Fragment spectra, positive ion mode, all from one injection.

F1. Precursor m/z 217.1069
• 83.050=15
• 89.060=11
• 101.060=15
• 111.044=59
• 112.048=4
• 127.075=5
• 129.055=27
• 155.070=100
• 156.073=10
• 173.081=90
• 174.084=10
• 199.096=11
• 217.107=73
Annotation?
Ion formula probably C11H13N4O+. Possibly formed in the source. Retention time: 3.9 min.
Fragment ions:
m/z 217.107 C11H13N4O+ precursor
m/z 199.096 C11H11N4+ (H2O lost)
m/z 173.081 C9H9N4+ (C2H4O lost)
m/z 83.050 C5H7O+

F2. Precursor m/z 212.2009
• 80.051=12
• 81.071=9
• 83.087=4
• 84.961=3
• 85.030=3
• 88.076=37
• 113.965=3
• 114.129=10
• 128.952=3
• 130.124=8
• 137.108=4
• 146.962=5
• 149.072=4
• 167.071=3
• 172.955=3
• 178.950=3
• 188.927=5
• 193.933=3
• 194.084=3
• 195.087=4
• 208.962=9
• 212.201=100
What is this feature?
Likely formula C13H25NO ([M+H]+, ion C13H26NO+). Retention time: 0.7 min.
Fragment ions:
m/z 212.201 C13H26NO+ precursor
m/z 130.124 C7H16NO+ (C6H10 lost)
m/z 114.129 C7H16N+ (C6H10O lost)
m/z 88.076 C4H10NO+
m/z 83.087 C6H11+
m/z 81.071 C6H9+
m/z 80.051 C5H6N+

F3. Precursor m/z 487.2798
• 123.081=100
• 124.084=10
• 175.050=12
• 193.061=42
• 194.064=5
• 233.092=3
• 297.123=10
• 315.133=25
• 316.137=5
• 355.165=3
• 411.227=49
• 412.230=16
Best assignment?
Ion formula probably C25H44O7P+. This ion alone may not settle the call. Retention time: 5.9 min.
Fragment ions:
m/z 411.227 C22H36O5P+ (C3H8O2 lost)
m/z 315.133 C15H24O5P+
m/z 297.123 C15H22O4P+
m/z 193.061 C7H14O4P+
m/z 123.081 C8H11O+

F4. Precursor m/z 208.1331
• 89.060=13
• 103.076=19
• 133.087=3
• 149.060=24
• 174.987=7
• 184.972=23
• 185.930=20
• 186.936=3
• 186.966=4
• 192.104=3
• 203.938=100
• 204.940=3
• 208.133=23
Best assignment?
Ion formula probably C12H18NO2+. Much of the strong signal is not assigned to this ion. Retention time: 12.0 min.

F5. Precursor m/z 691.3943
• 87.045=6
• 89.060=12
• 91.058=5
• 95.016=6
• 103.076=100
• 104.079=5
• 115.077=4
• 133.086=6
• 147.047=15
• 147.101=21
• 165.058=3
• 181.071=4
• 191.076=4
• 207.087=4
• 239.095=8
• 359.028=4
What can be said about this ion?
By mass alone: 89.060 C4H9O2+, 87.045 C4H7O2+. Retention time: 7.6 min.

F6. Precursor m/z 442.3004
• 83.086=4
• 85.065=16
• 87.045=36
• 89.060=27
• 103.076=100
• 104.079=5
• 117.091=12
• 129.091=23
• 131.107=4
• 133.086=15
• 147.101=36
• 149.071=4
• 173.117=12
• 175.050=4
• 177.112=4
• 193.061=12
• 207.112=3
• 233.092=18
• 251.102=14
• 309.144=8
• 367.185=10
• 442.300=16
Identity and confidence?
Likely formula C20H40O9 ([M+NH4]+, ion C20H44NO9+). Retention time: 3.6 min.
Structure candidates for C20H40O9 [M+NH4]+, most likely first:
0.45 C=CCOCCOCCOCCOCCOCCOCCOCCOCCOC
0.55 none of these
Fragment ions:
m/z 442.300 C20H44NO9+ precursor
m/z 177.112 C8H17O4+
m/z 173.117 C9H17O3+
m/z 147.101 C7H15O3+
m/z 129.091 C7H13O2+
m/z 117.091 C6H13O2+
m/z 103.076 C5H11O2+
m/z 89.060 C4H9O2+
m/z 87.045 C4H7O2+
m/z 85.065 C5H9O+

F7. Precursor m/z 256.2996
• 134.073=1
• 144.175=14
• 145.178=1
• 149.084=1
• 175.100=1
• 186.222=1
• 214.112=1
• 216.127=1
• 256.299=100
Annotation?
Composition C17H38N+; not identified further. Likely class: Organonitrogen compounds. This scan alone may not settle the call. Retention time: 9.7 min.
Fragment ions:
m/z 256.299 C17H38N+ precursor
m/z 186.222 C12H28N+ (C5H10 lost)
m/z 144.175 C9H22N+

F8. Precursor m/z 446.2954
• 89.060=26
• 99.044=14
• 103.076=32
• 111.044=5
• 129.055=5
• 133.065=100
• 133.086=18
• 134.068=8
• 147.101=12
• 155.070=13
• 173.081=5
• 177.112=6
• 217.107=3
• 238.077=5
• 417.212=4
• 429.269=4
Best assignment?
[M+NH4]+ of C19H40O10; a weak lead is nonaethylene glycol monomethyl ether, COCCOCCOCCOCCOCCOCCOCCOCCOCCO or something close to it. Retention time: 4.6 min.
Structure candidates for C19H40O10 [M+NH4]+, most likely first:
0.41 nonaethylene glycol monomethyl ether, COCCOCCOCCOCCOCCOCCOCCOCCOCCO
0.59 none of these
Fragment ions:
m/z 429.269 C19H41O10+ (NH3 lost)
m/z 177.112 C8H17O4+
m/z 173.081 C8H13O4+
m/z 147.101 C7H15O3+
m/z 133.065 C9H9O+
m/z 129.055 C6H9O3+
m/z 111.044 C6H7O2+
m/z 103.076 C5H11O2+
m/z 99.044 C5H7O2+
m/z 89.060 C4H9O2+

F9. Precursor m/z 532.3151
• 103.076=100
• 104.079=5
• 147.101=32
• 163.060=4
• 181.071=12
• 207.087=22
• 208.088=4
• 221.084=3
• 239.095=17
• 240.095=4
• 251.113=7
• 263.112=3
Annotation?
Formula candidates: C23H50NO10S+ 0.63. If C23H50NO10S+: main product ions: 181.071 C6H13O6+, 147.101 C7H15O3+, 103.076 C5H11O2+. Retention time: 7.8 min.

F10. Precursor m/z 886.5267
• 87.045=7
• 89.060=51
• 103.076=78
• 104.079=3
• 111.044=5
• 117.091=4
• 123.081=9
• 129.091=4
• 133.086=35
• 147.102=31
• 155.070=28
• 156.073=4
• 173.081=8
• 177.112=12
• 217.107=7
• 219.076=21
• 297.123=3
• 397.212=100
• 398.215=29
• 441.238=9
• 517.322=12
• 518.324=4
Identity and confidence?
Ion formula probably C44H76N3O15+. Retention time: 6.0 min.
Fragment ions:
m/z 219.076 C11H11N2O3+
m/z 217.107 C10H17O5+
m/z 177.112 C8H17O4+
m/z 173.081 C8H13O4+
m/z 147.102 C7H15O3+
m/z 123.081 C8H11O+
m/z 117.091 C6H13O2+
m/z 111.044 C6H7O2+
m/z 103.076 C5H11O2+
m/z 89.060 C4H9O2+
m/z 87.045 C4H7O2+

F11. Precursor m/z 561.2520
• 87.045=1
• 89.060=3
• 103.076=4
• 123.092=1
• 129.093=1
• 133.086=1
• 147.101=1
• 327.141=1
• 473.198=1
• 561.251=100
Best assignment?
Likely formula C24H42O13 ([M+Na]+, ion C24H42NaO13+). This ion alone may not settle the call. Retention time: 3.5 min.
Fragment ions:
m/z 561.251 C24H42NaO13+ precursor
m/z 147.101 C7H15O3+
m/z 129.093 C7H13O2+
m/z 103.076 C5H11O2+
m/z 89.060 C4H9O2+
m/z 87.045 C4H7O2+

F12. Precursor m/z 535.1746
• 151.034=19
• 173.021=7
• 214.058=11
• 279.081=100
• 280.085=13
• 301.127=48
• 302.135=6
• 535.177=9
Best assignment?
Formula candidates: C25H31N2O9S+ 0.11. Retention time: 1.9 min.

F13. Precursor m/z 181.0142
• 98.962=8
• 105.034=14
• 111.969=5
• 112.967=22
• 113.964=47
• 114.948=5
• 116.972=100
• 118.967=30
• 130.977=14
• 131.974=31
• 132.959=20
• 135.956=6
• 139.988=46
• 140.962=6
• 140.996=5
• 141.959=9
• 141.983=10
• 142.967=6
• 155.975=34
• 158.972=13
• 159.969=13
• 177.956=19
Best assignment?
Likely inorganic or metal-containing ion. Retention time: 10.9 min.

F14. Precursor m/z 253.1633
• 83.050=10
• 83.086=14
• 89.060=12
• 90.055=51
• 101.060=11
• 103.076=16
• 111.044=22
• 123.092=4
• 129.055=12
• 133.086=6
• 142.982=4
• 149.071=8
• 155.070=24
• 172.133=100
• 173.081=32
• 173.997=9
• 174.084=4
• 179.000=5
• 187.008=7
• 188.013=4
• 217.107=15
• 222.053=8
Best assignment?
Composition C11H25O6+; not identified further. This scan alone may not settle the call. Much of the strong signal is not assigned to this ion. Retention time: 2.3 min.

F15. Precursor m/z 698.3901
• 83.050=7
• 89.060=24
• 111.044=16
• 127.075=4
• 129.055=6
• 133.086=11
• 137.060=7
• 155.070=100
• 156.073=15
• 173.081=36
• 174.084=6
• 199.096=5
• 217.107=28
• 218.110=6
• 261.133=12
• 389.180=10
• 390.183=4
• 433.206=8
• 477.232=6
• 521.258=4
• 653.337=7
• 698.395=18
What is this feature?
By mass alone: 89.060 C4H9O2+. Retention time: 4.3 min.

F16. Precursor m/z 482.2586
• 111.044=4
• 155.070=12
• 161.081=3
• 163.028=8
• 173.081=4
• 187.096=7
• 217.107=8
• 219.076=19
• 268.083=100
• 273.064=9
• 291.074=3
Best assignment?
Ion formula probably C21H40NO11+. This scan alone may not settle the call. Much of the strong signal is not assigned to this ion. Retention time: 4.0 min.

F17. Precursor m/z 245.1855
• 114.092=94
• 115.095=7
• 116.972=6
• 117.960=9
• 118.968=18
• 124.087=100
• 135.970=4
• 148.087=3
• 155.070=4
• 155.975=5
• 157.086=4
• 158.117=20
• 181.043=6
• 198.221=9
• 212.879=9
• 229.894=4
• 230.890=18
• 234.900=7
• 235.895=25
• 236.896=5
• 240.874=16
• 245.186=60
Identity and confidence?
Formula candidates: C12H25N2O3+ 0.14. Retention time: 10.9 min.

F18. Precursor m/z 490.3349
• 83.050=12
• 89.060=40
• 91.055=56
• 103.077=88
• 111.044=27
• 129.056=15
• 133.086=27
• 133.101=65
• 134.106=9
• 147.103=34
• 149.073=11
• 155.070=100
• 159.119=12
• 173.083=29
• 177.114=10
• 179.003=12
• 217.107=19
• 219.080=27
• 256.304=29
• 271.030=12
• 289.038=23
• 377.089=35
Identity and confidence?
By mass alone: 89.060 C4H9O2+. Formula candidates: C25H48NO8+ 0.27. Retention time: 5.1 min.

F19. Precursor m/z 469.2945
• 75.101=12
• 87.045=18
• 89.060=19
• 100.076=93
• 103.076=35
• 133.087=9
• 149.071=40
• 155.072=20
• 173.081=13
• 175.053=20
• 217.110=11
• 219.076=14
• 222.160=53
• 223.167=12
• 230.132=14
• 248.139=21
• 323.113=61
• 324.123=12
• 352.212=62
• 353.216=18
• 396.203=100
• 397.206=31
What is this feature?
Likely formula C25H36N6O3 ([M+H]+, ion C25H37N6O3+). Retention time: 4.6 min.
Fragment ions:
m/z 396.203 C21H26N5O3+ (C4H11N lost)
m/z 352.212 C20H26N5O+
m/z 248.139 C13H18N3O2+
m/z 223.167 C10H19N6+
m/z 222.160 C12H20N3O+
m/z 219.076 C11H11N2O3+
m/z 217.110 C11H13N4O+
m/z 173.081 C9H9N4+
m/z 149.071 C8H9N2O+
m/z 103.076 C5H11O2+
m/z 100.076 C5H10NO+
m/z 87.045 C4H7O2+

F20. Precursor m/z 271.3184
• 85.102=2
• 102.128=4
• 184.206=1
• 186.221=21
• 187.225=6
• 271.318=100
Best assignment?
Composition C18H40N+; not identified further. What was isolated is the M+1 isotope of that ion. Retention time: 10.8 min.

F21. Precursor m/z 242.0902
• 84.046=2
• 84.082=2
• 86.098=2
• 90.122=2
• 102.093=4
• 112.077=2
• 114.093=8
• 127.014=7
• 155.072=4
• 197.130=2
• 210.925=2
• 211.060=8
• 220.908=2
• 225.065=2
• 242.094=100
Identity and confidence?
Losses from the precursor: NH3 to 225.065. By mass alone: 86.098 C5H12N+, 84.082 C5H10N+, 84.046 C4H6NO+. Retention time: 1.8 min.

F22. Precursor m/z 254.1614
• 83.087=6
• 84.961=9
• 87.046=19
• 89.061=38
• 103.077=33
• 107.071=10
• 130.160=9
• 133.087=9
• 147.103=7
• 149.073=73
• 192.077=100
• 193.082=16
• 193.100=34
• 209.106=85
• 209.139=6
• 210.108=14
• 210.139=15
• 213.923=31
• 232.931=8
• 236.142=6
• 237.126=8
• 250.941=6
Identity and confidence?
By mass alone: 130.160 C8H20N+, 89.061 C4H9O2+, 83.087 C6H11+. Retention time: 0.5 min.

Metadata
Organism or sample type: Homo sapiens
Mass spectrometer: Q Exactive
Preparation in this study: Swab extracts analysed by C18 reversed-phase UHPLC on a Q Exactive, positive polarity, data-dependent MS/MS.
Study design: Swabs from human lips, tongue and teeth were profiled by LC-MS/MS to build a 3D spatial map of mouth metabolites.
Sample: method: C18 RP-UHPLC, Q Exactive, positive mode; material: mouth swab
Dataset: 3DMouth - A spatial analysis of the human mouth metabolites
